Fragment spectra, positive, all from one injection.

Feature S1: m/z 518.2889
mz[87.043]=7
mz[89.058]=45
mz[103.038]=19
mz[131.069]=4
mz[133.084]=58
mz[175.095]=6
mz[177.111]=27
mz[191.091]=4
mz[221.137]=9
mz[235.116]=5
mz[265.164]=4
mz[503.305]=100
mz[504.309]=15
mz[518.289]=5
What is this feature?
Fragments with one fitting formula: 103.038 C4H7O3+, 87.043 C4H7O2+. Elutes at 174 s.

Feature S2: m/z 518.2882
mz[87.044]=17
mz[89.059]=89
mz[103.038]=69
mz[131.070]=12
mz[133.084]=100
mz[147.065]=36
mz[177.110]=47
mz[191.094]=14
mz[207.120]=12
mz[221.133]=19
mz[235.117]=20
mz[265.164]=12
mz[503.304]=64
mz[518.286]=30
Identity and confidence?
Fragments with one fitting formula: 131.070 C6H11O3+, 103.038 C4H7O3+, 89.059 C4H9O2+, 87.044 C4H7O2+. Commonly read as 89.059 (polyethylene glycol unit), though other structures fit. Elutes at 176 s.

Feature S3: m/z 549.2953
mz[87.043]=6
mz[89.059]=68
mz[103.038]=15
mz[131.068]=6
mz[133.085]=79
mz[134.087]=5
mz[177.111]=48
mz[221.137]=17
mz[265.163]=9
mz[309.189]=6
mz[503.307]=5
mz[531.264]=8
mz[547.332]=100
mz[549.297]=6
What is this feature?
Fragments with one fitting formula: 103.038 C4H7O3+, 89.059 C4H9O2+, 87.043 C4H7O2+. Commonly read as 89.059 (polyethylene glycol unit), though other structures fit. Elutes at 177 s.

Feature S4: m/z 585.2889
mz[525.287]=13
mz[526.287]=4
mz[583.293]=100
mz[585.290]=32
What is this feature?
Best ion formula, uncertain: C24H50KO13+. Another ion of the same compound would help confirm this. Some main peaks are unassigned, so the spectrum may be mixed. Elutes at 178 s.

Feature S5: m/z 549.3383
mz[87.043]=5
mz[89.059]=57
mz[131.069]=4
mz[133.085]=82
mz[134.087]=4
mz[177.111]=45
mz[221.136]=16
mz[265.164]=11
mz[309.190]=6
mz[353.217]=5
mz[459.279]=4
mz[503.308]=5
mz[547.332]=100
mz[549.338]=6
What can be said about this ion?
Fragments with one fitting formula: 89.059 C4H9O2+, 87.043 C4H7O2+. Commonly read as 89.059 (polyethylene glycol unit), though other structures fit. Elutes at 179 s.

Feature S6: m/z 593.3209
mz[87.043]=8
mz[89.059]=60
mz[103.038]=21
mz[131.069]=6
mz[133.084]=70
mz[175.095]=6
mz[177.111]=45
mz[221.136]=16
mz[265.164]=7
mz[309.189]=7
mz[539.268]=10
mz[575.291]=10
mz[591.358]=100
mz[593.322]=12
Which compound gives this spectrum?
Fragments with one fitting formula: 89.059 C4H9O2+, 87.043 C4H7O2+. Commonly read as 89.059 (polyethylene glycol unit), though other structures fit. Elutes at 182 s.

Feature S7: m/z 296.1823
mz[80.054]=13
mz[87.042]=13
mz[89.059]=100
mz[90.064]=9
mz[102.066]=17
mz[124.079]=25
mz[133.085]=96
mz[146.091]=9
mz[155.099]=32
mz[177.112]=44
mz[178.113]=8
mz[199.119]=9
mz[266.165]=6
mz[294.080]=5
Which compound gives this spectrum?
Fragments with one fitting formula: 102.066 C3H8N3O+, 89.059 C4H9O2+. Commonly read as 89.059 (polyethylene glycol unit), though other structures fit. Elutes at 183 s.

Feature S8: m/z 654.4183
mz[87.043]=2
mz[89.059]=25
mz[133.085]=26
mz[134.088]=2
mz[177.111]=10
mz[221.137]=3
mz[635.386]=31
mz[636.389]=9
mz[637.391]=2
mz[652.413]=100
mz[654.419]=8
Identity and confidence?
Likely HO-PEG14-OH, OCCOCCOCCOCCOCCOCCOCCOCCOCCOCCOCCOCCOCCOCCO (C28H58O15, [M+NH4]+). The selected precursor is its M+2 isotope peak. Elutes at 185 s.

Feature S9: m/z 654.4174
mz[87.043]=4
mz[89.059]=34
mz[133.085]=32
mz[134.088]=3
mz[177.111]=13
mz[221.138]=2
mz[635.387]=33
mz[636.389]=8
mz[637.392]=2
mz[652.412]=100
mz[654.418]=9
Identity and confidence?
Tentatively HO-PEG14-OH, OCCOCCOCCOCCOCCOCCOCCOCCOCCOCCOCCOCCOCCOCCO (C28H58O15, [M+NH4]+). The selected precursor is its M+2 isotope peak. Elutes at 188 s.

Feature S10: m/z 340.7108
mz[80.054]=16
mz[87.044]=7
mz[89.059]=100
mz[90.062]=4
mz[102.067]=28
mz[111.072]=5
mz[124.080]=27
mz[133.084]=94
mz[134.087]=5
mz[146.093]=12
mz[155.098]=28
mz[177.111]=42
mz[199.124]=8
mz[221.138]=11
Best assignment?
Fragments with one fitting formula: 89.059 C4H9O2+, 87.044 C4H7O2+. Commonly read as 89.059 (polyethylene glycol unit), though other structures fit. Elutes at 189 s.

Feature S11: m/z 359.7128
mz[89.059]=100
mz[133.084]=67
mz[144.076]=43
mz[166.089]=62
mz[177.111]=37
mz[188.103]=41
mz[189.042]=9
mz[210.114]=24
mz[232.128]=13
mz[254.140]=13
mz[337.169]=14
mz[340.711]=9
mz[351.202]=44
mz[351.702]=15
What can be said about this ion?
Fragments with one fitting formula: 144.076 C5H10N3O2+, 89.059 C4H9O2+. Commonly read as 89.059 (polyethylene glycol unit), though other structures fit. Elutes at 190 s.

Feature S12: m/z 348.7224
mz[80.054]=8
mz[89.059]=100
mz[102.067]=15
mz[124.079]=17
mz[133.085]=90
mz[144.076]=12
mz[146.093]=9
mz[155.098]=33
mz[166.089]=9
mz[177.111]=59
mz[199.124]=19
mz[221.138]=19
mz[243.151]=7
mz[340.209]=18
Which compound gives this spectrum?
Fragments with one fitting formula: 144.076 C5H10N3O2+, 89.059 C4H9O2+. Commonly read as 89.059 (polyethylene glycol unit), though other structures fit. Elutes at 190 s.

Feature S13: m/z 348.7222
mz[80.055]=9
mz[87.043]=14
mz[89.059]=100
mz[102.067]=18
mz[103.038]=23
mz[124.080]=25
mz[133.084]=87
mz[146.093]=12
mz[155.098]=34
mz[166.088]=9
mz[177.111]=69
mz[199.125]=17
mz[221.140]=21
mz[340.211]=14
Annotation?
Fragments with one fitting formula: 103.038 C4H7O3+, 89.059 C4H9O2+, 87.043 C4H7O2+. Commonly read as 89.059 (polyethylene glycol unit), though other structures fit. Elutes at 191 s.

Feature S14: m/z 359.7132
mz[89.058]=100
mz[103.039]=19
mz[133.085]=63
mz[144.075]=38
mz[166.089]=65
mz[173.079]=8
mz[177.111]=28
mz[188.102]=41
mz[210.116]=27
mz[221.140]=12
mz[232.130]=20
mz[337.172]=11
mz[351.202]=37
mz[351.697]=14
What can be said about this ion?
Fragments with one fitting formula: 103.039 C4H7O3+. Elutes at 191 s.

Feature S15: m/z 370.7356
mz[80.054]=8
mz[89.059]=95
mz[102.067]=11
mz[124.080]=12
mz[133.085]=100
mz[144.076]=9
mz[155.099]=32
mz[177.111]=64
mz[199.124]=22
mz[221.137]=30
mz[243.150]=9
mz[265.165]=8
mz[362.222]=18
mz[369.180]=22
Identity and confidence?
Fragments with one fitting formula: 144.076 C5H10N3O2+, 89.059 C4H9O2+. Commonly read as 89.059 (polyethylene glycol unit), though other structures fit. Elutes at 193 s.

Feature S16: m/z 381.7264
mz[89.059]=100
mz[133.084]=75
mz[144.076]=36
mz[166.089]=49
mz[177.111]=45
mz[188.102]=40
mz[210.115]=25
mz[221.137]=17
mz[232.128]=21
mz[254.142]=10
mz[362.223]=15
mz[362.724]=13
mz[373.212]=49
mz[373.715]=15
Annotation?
Fragments with one fitting formula: 144.076 C5H10N3O2+, 89.059 C4H9O2+. Commonly read as 89.059 (polyethylene glycol unit), though other structures fit. Elutes at 193 s.

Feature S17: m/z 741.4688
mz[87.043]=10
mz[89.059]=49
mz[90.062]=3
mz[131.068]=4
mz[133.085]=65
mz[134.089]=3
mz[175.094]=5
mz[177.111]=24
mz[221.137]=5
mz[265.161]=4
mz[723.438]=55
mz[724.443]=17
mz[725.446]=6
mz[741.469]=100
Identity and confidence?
Fragments with one fitting formula: 89.059 C4H9O2+, 87.043 C4H7O2+. Commonly read as 89.059 (polyethylene glycol unit), though other structures fit. Elutes at 193 s.

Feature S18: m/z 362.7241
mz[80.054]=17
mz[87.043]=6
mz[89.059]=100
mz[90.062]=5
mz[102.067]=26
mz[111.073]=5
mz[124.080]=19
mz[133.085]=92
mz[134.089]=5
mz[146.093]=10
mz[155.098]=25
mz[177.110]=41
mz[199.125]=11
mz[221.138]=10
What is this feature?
Fragments with one fitting formula: 89.059 C4H9O2+, 87.043 C4H7O2+. Commonly read as 89.059 (polyethylene glycol unit), though other structures fit. Elutes at 193 s.

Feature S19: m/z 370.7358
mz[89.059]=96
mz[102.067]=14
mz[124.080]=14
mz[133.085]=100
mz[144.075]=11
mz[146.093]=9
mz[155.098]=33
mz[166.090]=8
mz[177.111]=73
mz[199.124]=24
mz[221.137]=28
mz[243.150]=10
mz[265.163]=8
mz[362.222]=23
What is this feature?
Fragments with one fitting formula: 144.075 C5H10N3O2+, 89.059 C4H9O2+. Commonly read as 89.059 (polyethylene glycol unit), though other structures fit. Elutes at 194 s.

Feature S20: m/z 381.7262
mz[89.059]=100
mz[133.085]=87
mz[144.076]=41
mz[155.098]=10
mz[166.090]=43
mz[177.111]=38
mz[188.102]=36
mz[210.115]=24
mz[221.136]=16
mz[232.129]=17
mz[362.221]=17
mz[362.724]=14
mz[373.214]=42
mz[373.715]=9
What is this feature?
Fragments with one fitting formula: 144.076 C5H10N3O2+, 89.059 C4H9O2+. Commonly read as 89.059 (polyethylene glycol unit), though other structures fit. Elutes at 194 s.

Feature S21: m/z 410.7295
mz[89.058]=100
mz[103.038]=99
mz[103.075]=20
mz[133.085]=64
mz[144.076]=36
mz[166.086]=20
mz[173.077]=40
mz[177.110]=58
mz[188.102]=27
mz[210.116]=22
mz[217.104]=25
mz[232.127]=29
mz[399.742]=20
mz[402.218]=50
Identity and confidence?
Fragments with one fitting formula: 144.076 C5H10N3O2+, 103.075 C5H11O2+, 103.038 C4H7O3+. Elutes at 198 s.

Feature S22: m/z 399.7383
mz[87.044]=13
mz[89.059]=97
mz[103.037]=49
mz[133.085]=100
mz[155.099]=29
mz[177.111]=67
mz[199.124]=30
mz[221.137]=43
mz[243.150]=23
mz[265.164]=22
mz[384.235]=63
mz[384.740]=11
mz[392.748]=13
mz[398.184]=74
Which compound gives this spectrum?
Fragments with one fitting formula: 89.059 C4H9O2+, 87.044 C4H7O2+. Commonly read as 89.059 (polyethylene glycol unit), though other structures fit. Elutes at 198 s.

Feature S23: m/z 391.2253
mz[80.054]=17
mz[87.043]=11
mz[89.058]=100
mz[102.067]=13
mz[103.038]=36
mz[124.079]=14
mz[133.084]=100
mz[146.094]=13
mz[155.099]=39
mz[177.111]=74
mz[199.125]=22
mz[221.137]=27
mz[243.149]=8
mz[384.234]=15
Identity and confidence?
Reads as magnesium adduct ion (MgC14H36N2O7Na+). Elutes at 198 s.

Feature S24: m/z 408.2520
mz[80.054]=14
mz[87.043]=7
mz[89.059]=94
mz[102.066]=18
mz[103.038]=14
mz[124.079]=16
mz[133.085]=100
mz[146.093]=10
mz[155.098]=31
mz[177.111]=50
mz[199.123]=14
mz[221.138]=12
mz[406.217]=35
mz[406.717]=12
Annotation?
Fragments with one fitting formula: 102.066 C3H8N3O+, 89.059 C4H9O2+. Commonly read as 89.059 (polyethylene glycol unit), though other structures fit. Elutes at 199 s.

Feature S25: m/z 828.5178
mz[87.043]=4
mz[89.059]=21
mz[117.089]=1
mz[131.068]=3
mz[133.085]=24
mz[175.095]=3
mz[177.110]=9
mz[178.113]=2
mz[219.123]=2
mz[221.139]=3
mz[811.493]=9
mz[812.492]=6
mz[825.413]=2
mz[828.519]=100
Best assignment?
Best ion formula, uncertain: C36H78NO19+. This scan alone may not settle the call. Elutes at 199 s.

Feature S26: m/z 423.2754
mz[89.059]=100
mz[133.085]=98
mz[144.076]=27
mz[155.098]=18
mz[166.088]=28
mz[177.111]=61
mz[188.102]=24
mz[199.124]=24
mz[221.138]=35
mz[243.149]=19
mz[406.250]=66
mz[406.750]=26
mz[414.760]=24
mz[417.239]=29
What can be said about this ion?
Precursor loses NH3 to 406.250. Fragments with one fitting formula: 89.059 C4H9O2+. Commonly read as 89.059 (polyethylene glycol unit), though other structures fit. Elutes at 199 s.

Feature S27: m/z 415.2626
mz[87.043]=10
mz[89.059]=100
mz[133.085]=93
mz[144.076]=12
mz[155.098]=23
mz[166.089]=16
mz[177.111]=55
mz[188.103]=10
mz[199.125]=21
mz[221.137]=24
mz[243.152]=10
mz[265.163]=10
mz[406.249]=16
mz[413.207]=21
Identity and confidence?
Fragments with one fitting formula: 144.076 C5H10N3O2+, 89.059 C4H9O2+, 87.043 C4H7O2+. Commonly read as 89.059 (polyethylene glycol unit), though other structures fit. Elutes at 199 s.

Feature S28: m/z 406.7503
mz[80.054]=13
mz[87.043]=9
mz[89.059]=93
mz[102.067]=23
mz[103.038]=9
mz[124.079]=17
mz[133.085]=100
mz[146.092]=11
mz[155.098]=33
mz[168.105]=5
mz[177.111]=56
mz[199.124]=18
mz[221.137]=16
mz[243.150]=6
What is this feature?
Fragments with one fitting formula: 89.059 C4H9O2+, 87.043 C4H7O2+. Commonly read as 89.059 (polyethylene glycol unit), though other structures fit. Elutes at 200 s.

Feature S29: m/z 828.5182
mz[87.042]=6
mz[89.059]=29 C4H9O2+
mz[117.089]=2
mz[133.085]=32
mz[134.088]=2
mz[175.097]=2 C8H15O4+
mz[177.111]=15
mz[221.138]=3 C10H21O5+
mz[265.160]=2
mz[353.215]=2 C16H33O8+
mz[811.488]=12 C36H75O19+ loss of NH3
mz[812.492]=3
mz[813.499]=2
mz[828.518]=100 C36H78NO19+ precursor
Annotation?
Tentatively OCCOCCOCCOCCOCCOCCOCCOCCOCCOCCOCCOCCOCCOCCOCCOCCOCCOCCO (C36H74O19, [M+NH4]+). Likely class: Organooxygen compounds. Elutes at 200 s.
Structure candidates for C36H74O19 [M+NH4]+, most likely first: OCCOCCOCCOCCOCCOCCOCCOCCOCCOCCOCCOCCOCCOCCOCCOCCOCCOCCO: 0.66 | something else: 0.34

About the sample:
Source: Homo sapiens
Acquired on: maXis impact HD
Preparation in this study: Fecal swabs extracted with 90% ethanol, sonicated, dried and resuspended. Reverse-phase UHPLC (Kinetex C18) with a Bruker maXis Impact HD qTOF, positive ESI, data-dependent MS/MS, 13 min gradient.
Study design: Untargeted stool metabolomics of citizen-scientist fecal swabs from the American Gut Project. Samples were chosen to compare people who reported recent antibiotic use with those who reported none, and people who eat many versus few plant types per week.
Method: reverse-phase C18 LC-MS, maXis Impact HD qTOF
Extract: 90% ethanol-water
Material: stool (fecal swab)
Data set: American Gut Phase 1 - Metabolomics
Repository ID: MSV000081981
